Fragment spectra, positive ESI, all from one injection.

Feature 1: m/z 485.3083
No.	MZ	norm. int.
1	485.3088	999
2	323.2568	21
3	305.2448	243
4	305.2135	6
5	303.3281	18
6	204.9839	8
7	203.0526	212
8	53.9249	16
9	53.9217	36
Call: C24H46NaO8+; most likely C24H46O8 as [M+Na]+. No structure assigned. Retention time: 513 s.

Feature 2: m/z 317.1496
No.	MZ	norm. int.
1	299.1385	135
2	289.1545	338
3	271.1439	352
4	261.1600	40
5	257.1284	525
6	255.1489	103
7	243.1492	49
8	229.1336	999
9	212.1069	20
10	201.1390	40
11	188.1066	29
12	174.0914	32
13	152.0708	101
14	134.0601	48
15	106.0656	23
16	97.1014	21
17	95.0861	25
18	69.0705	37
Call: C17H21N2O4+; most likely C17H20N2O4 as [M+H]+. No structure assigned. Class: Tetrapyrroles and derivatives. Retention time: 516 s.
Peak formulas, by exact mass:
- m/z 289.1545 C16H21N2O3+ (loss of CO)
- m/z 271.1439 C16H19N2O2+ (loss of CH2O2)
- m/z 257.1284 C15H17N2O2+ (loss of C2H4O2)
- m/z 255.1489 C16H19N2O+ (loss of CH2O3)
- m/z 243.1492 C15H19N2O+ (loss of C2H2O3)
- m/z 229.1336 C14H17N2O+ (loss of C3H4O3)
- m/z 201.1390 C13H17N2+
- m/z 152.0708 C8H10NO2+
- m/z 134.0601 C8H8NO+
Possible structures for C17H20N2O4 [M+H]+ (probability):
- CCC1=C(C)C(=O)NC1=Cc1[nH]c(C=O)c(CCC(=O)O)c1C (in silico) (11%)
- CCC1=C(C)C(=Cc2[nH]c(C=O)c(CCC(=O)O)c2C)NC1=O (in silico) (5%)
- something else (84%)

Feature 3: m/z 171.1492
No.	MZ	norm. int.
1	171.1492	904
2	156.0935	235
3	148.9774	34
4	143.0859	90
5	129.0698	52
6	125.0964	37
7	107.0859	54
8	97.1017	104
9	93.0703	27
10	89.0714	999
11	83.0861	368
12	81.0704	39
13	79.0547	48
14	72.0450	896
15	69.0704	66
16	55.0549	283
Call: C9H19N2O+; most likely C9H18N2O as [M+H]+. No structure assigned. Retention time: 517 s.
Peak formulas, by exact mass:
- m/z 171.1492 C9H19N2O+ (precursor)
- m/z 107.0859 C8H11+ (loss of CH8N2O)
- m/z 97.1017 C7H13+ (loss of C2H6N2O)
- m/z 89.0714 C3H9N2O+ (loss of C6H10)
- m/z 83.0861 C6H11+ (loss of C3H8N2O)
- m/z 79.0547 C6H7+ (loss of C3H12N2O)
- m/z 72.0450 C3H6NO+ (loss of C6H13N)
- m/z 69.0704 C5H9+
- m/z 55.0549 C4H7+
Possible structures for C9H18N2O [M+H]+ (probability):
- 3-Cyclohexyl-1,1-dimethylurea, CN(C)C(=O)NC1CCCCC1 (48%)
- something else (52%)

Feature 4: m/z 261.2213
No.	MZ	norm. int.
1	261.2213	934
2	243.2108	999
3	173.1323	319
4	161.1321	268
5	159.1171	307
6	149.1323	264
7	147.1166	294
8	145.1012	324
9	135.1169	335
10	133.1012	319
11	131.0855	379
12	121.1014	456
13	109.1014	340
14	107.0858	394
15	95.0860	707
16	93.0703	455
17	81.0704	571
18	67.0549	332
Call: Tentatively the lipid FA 18:3 (C18H30O2, [M+H-H2O]+). Retention time: 520 s.
Peak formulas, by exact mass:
- m/z 261.2213 C18H29O+ (precursor)
- m/z 243.2108 C18H27+ (loss of H2O)
- m/z 173.1323 C13H17+ (loss of C5H12O)
- m/z 161.1321 C12H17+
- m/z 159.1171 C12H15+
- m/z 149.1323 C11H17+
- m/z 147.1166 C11H15+
- m/z 145.1012 C11H13+
- m/z 135.1169 C10H15+
- m/z 133.1012 C10H13+
- m/z 131.0855 C10H11+
- m/z 121.1014 C9H13+
- m/z 109.1014 C8H13+
- m/z 107.0858 C8H11+
- m/z 95.0860 C7H11+
- m/z 93.0703 C7H9+
- m/z 81.0704 C6H9+
- m/z 67.0549 C5H7+

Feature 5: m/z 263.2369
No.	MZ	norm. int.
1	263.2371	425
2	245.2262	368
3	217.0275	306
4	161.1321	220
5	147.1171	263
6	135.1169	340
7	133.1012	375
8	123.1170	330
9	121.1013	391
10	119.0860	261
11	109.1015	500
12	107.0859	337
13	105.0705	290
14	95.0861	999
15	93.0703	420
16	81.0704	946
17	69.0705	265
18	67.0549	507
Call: Ion formula C18H31O+; adduct and structure open. Retention time: 526 s.
Peak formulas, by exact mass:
- m/z 263.2371 C18H31O+ (precursor)
- m/z 245.2262 C18H29+ (loss of H2O)
- m/z 161.1321 C12H17+
- m/z 147.1171 C11H15+
- m/z 135.1169 C10H15+
- m/z 133.1012 C10H13+
- m/z 123.1170 C9H15+
- m/z 121.1013 C9H13+
- m/z 119.0860 C9H11+
- m/z 109.1015 C8H13+
- m/z 107.0859 C8H11+
- m/z 105.0705 C8H9+
- m/z 95.0861 C7H11+
- m/z 93.0703 C7H9+
- m/z 81.0704 C6H9+
- m/z 69.0705 C5H9+
- m/z 67.0549 C5H7+

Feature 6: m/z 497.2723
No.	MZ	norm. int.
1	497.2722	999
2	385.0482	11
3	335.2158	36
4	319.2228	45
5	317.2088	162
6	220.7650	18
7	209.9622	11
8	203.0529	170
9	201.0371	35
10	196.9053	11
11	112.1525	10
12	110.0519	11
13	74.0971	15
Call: Precursor loses C6H12O6 to 317.2088. Small ions: 74.0971 C4H12N+. No confident formula. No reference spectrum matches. Retention time: 528 s.

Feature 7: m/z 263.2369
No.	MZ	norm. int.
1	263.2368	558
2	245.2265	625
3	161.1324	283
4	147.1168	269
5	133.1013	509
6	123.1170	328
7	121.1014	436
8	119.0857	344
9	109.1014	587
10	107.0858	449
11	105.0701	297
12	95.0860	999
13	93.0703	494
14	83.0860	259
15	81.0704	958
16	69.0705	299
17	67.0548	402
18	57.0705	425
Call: Ion formula C18H31O+; adduct and structure open. Class: Fatty Acyls. Retention time: 531 s.
Peak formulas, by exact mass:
- m/z 263.2368 C18H31O+ (precursor)
- m/z 245.2265 C18H29+ (loss of H2O)
- m/z 161.1324 C12H17+
- m/z 147.1168 C11H15+
- m/z 133.1013 C10H13+
- m/z 123.1170 C9H15+
- m/z 121.1014 C9H13+
- m/z 119.0857 C9H11+
- m/z 109.1014 C8H13+
- m/z 107.0858 C8H11+
- m/z 105.0701 C8H9+
- m/z 95.0860 C7H11+
- m/z 93.0703 C7H9+
- m/z 83.0860 C6H11+
- m/z 81.0704 C6H9+
- m/z 69.0705 C5H9+
- m/z 67.0548 C5H7+
- m/z 57.0705 C4H9+

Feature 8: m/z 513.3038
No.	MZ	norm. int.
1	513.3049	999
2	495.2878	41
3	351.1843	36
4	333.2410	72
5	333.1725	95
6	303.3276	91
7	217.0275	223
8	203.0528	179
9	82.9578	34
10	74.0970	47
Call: Precursor loses C6H12O6 to 333.2410. Small ions: 74.0970 C4H12N+. No confident formula. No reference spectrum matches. Retention time: 532 s.

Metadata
Source: Chlorogloeopsis fritschii PCC 6912
Instrument: Q Exactive HF
Preparation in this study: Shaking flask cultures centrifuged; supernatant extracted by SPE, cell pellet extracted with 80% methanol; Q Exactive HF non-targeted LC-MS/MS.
Study design: Twenty cyanobacterial strains were grown in shaking flasks to build reference metabolomes for microbeMASST. Supernatants were extracted by solid phase extraction and cell pellets with 80% methanol, so each strain is measured in two extract types.
Setting: shaking flask culture
Extract: solid phase extraction
Material: culture supernatant
Project: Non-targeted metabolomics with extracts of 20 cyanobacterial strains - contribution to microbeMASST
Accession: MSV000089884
